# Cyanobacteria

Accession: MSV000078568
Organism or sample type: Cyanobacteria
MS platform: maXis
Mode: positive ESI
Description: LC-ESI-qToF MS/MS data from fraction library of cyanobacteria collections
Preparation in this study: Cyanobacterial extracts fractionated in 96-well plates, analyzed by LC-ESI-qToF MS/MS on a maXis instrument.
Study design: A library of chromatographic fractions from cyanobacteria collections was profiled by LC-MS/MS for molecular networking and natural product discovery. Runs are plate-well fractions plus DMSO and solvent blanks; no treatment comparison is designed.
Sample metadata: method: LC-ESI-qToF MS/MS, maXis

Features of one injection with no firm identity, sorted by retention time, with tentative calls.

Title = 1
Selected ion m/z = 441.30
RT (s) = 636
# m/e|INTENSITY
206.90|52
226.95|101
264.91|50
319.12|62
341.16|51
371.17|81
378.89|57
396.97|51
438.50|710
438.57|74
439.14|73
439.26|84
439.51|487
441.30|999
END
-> Best ion formula, uncertain: C26H42NaO4+. A better scan would help confirm this.

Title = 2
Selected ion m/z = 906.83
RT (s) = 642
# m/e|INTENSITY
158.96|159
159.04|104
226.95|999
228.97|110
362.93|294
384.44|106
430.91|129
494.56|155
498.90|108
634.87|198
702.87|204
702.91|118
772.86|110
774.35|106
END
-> Probably not a sample metabolite as such: salt cluster ion, C13H13O26Na14+. A better scan would help confirm this. Estimated probability 0.88.

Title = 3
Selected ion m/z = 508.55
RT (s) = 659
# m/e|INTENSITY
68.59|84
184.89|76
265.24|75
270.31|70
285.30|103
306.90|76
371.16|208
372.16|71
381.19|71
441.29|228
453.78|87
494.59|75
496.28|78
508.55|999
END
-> Best ion formula, uncertain: C34H70NO+. This spectrum alone may not be enough to confirm it.

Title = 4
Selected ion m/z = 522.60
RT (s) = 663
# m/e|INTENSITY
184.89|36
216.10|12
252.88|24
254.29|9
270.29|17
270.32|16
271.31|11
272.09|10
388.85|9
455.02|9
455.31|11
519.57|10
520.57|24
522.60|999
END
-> Best ion formula, uncertain: C36H76N+. A better scan would help confirm this.

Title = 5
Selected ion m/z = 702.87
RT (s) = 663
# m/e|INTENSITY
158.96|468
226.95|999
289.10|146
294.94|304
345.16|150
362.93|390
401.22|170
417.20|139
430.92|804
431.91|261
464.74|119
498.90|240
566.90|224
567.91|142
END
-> Probably not a sample metabolite as such: salt cluster ion, C10H6O16F6Na9+. A better scan would help confirm this. Estimated probability 0.84.

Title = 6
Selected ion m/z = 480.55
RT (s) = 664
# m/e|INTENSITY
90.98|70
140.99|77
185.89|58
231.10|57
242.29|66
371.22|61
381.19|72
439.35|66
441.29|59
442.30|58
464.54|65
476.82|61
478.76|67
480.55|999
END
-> Best ion formula, uncertain: C33H70N+. A better scan would help confirm this.

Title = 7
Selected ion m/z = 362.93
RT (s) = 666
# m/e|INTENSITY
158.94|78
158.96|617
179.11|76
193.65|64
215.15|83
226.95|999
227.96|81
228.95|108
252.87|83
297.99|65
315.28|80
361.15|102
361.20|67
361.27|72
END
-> Reads as inorganic or metal-containing ion. A better scan would help confirm this. Estimated probability 0.64.

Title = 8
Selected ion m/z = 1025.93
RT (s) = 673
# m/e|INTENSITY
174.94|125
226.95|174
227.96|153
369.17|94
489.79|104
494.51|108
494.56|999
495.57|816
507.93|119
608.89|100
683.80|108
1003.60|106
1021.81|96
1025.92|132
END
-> Best ion formula, uncertain: C66H122NO6+. The selected precursor is its M+1 isotope peak.

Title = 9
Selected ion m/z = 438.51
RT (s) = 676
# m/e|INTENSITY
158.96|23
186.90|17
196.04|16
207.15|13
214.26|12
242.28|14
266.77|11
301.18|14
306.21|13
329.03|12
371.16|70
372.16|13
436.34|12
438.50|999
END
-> Best ion formula, uncertain: C30H64N+. A better scan would help confirm this.

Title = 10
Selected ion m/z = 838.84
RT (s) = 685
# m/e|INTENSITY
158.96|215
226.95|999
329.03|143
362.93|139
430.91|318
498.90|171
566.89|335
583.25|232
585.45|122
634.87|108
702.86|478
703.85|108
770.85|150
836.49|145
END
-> Probably not a sample metabolite as such: salt cluster ion, C12H8O20F6Na11+. A better scan would help confirm this. Estimated probability 0.91.

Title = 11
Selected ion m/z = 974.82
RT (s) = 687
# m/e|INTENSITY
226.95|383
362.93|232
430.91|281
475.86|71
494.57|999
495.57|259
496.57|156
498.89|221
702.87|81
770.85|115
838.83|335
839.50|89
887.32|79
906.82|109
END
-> Best ion formula, uncertain: C63H108NO6+. A better scan would help confirm this.

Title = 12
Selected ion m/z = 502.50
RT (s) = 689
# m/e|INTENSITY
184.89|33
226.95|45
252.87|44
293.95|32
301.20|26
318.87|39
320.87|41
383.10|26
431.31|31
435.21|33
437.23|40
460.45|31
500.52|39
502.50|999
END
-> Best ion formula, uncertain: C32H65NNaO+. This ion alone may not settle the call.

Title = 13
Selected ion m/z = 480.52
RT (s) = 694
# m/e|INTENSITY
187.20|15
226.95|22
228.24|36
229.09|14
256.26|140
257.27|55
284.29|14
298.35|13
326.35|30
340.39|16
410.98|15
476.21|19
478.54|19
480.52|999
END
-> Best ion formula, uncertain: C32H66NO+. A better scan would help confirm this.

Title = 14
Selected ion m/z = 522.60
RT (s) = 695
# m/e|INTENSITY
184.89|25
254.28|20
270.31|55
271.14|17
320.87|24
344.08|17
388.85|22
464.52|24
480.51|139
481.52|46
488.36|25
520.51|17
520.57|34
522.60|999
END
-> Best ion formula, uncertain: C36H76N+. A better scan would help confirm this.

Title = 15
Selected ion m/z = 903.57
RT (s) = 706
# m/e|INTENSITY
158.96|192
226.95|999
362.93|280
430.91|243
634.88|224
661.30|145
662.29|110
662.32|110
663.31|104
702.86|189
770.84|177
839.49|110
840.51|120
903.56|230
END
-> Best ion formula, uncertain: C55H75N4O7+. A better scan would help confirm this.

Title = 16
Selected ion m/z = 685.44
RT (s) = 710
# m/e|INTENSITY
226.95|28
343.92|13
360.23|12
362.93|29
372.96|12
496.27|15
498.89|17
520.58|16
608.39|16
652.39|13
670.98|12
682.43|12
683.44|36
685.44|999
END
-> Ion formula C42H63NaO4P+; adduct and structure open. This ion alone may not settle the call.

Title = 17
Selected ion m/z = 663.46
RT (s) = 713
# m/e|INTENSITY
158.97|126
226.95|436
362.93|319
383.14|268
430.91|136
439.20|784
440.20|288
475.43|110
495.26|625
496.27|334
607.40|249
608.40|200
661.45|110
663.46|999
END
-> Ion formula C42H64O4P+; adduct and structure open. A better scan would help confirm this.

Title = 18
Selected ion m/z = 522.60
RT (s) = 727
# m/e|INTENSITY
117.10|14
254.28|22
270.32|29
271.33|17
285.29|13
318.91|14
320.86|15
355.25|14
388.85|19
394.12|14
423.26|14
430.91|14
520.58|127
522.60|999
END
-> Best ion formula, uncertain: C36H76N+. A better scan would help confirm this.

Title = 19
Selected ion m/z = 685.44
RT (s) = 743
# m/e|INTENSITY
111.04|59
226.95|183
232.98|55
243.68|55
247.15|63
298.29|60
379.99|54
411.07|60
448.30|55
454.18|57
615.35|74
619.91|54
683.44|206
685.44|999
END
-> Ion formula C42H63NaO4P+; adduct and structure open. This ion alone may not settle the call.

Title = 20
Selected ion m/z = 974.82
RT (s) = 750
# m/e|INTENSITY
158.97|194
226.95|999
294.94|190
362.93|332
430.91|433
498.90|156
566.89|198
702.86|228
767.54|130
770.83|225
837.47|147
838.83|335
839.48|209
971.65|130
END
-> Best ion formula, uncertain: C63H108NO6+. A better scan would help confirm this.
